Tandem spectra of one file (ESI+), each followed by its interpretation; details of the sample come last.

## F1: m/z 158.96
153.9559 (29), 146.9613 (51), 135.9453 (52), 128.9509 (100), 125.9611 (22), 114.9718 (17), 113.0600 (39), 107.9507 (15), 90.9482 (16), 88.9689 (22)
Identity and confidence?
Reads as inorganic or metal-containing ion. Elutes at 2.2 min.

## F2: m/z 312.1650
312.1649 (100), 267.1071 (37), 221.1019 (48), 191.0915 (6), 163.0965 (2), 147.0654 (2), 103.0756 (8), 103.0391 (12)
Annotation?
Small ions: 103.0756 C5H11O2+, 103.0391 C4H7O3+. Elutes at 2.1 min.

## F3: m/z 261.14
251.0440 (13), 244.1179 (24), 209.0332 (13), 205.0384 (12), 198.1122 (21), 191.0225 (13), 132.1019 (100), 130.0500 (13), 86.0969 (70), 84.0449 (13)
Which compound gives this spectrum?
Small ions: 86.0969 C5H12N+, 84.0449 C4H6NO+. Often a marker: 86.0969 (leucine or isoleucine immonium); isomers are possible. Elutes at 2.2 min.

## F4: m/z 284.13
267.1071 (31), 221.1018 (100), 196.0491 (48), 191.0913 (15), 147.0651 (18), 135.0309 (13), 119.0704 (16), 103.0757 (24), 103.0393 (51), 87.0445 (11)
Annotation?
Small ions: 119.0704 C5H11O3+, 103.0757 C5H11O2+, 103.0393 C4H7O3+, 87.0445 C4H7O2+. Elutes at 2.1 min.

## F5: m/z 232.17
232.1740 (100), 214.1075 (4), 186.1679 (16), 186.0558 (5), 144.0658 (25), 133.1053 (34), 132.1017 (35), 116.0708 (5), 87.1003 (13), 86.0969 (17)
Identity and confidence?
Small ions: 86.0969 C5H12N+. Often a marker: 86.0969 (leucine or isoleucine immonium); isomers are possible. Elutes at 2.2 min.

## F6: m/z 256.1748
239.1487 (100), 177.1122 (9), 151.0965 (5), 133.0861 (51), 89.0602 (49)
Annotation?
No annotation. Elutes at 2.0 min.

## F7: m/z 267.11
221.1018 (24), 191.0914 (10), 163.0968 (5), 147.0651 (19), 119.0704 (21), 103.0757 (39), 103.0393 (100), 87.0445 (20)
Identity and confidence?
Small ions: 163.0968 C7H15O4+, 119.0704 C5H11O3+, 103.0757 C5H11O2+, 103.0393 C4H7O3+, 87.0445 C4H7O2+. Elutes at 2.2 min.

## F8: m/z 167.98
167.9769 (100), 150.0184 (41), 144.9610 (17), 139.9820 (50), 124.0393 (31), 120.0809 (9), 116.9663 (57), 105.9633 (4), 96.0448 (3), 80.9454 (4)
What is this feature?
Reads as inorganic or metal-containing ion. Elutes at 2.1 min.

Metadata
Species: Homo sapiens
Mass spectrometer: Q Exactive
Study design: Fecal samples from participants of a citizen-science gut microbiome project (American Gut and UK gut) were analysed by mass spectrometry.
Sample metadata: material: feces; method: Q Exactive
Study: AMG SeedGrant
Keywords: fecal, American gut, uk gut
Accession: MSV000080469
